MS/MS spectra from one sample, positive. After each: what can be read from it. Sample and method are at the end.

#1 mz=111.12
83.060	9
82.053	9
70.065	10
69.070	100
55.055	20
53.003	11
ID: Unassigned. Observed at 9.6 min.

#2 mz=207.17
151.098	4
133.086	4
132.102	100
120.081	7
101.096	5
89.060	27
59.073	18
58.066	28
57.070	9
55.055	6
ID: Small ions: 101.096 C6H13O+, 89.060 C4H9O2+, 58.066 C3H8N+, 57.070 C4H9+. Commonly read as 89.060 (polyethylene glycol unit), though other structures fit. Observed at 9.5 min.

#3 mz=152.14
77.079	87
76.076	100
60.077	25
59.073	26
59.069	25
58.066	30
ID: Small ions: 76.076 C3H10NO+, 58.066 C3H8N+. Observed at 9.6 min.

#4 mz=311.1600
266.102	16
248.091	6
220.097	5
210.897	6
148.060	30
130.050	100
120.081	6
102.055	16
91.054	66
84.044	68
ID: Small ions: 130.050 C5H8NO3+, 102.055 C4H8NO2+, 91.054 C7H7+, 84.044 C4H6NO+. Commonly read as 91.054 (benzyl or tropylium), 84.044 (glutamate or glutamine fragment), though other structures fit. Observed at 9.6 min.

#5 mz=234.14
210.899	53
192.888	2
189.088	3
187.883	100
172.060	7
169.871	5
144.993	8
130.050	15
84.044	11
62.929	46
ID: Not annotated. Observed at 9.6 min.

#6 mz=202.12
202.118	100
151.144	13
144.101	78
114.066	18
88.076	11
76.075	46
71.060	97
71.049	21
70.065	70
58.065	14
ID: Small ions: 144.101 C7H14NO2+, 114.066 C4H8N3O+, 88.076 C4H10NO+, 76.075 C3H10NO+, 71.060 C3H7N2+, 71.049 C4H7O+, 70.065 C4H8N+, 58.065 C3H8N+. Commonly read as 70.065 (proline immonium), though other structures fit. Observed at 9.6 min.

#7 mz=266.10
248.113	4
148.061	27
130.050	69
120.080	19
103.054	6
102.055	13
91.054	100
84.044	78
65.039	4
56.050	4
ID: Small ions: 130.050 C5H8NO3+, 120.080 C8H10N+, 102.055 C4H8NO2+, 91.054 C7H7+, 84.044 C4H6NO+. Commonly read as 120.080 (phenylalanine immonium), 91.054 (benzyl or tropylium), 84.044 (glutamate or glutamine fragment), though other structures fit. Observed at 9.5 min.

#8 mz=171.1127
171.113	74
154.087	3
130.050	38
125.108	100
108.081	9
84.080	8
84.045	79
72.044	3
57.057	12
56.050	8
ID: Small ions: 125.108 C7H13N2+, 108.081 C7H10N+, 84.080 C5H10N+, 84.045 C4H6NO+, 56.050 C3H6N+. Commonly read as 84.045 (glutamate or glutamine fragment), though other structures fit. Observed at 9.6 min.

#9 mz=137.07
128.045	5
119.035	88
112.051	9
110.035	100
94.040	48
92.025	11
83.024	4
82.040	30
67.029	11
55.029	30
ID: Small ions: 94.040 C4H4N3+, 92.025 C4H2N3+, 82.040 C3H4N3+, 67.029 C3H3N2+, 55.029 C2H3N2+. Observed at 9.5 min.

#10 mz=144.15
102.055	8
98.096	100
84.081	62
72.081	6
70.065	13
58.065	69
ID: Small ions: 98.096 C6H12N+, 84.081 C5H10N+, 72.081 C4H10N+, 70.065 C4H8N+, 58.065 C3H8N+. Commonly read as 84.081 (lysine or pipecolate immonium), though other structures fit. Observed at 9.5 min.

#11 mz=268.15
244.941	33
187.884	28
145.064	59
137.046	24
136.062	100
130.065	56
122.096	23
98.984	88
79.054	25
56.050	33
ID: Small ions: 137.046 C5H5N4O+, 136.062 C5H6N5+, 56.050 C3H6N+. Commonly read as 136.062 (protonated adenine), though other structures fit. Observed at 9.5 min.

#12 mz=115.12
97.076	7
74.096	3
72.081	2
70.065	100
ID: No annotation. Observed at 9.5 min.

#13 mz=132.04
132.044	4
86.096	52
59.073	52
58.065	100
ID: No confident match or formula. Observed at 9.6 min.

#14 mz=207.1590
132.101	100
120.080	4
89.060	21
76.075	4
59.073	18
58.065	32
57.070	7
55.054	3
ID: Small ions: 89.060 C4H9O2+, 58.065 C3H8N+, 57.070 C4H9+. Commonly read as 89.060 (polyethylene glycol unit), though other structures fit. Observed at 9.5 min.

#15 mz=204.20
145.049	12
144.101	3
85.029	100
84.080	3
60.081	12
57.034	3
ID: No annotation. Observed at 9.6 min.

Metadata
Species: Homo sapiens
Mass spectrometer: Q Exactive
Study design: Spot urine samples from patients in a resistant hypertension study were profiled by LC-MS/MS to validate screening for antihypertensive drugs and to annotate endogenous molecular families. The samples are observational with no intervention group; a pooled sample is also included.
Method: pHILIC, Q Exactive, positive mode MS/MS
Extract: chloroform/methanol/water (1:3:1)
Smoking: ExSmoker
Material: urine
Clinical group: resistant hypertension patients
Study: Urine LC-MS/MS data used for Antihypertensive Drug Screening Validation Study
